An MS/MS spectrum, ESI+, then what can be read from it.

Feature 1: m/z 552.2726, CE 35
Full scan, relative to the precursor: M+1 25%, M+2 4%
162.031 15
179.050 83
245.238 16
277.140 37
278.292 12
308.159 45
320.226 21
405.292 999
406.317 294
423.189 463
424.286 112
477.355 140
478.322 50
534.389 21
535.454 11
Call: Ranked ion formulas (unconfirmed): C23H48NNaO8PS+ (score 0.10, explains 79%). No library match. tR 4181 s.

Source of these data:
Listed for the study as a whole: Petroselinum crispum, blank sample
Acquired on: LTQ-FT (Thermo Fisher Scientific)
Sample: tissue: root; treatment: cultivation shelf grown; cultivar: Paramount; organism: Petroselinum crispum
Dataset: LC-MS analysis of parsley
Accession: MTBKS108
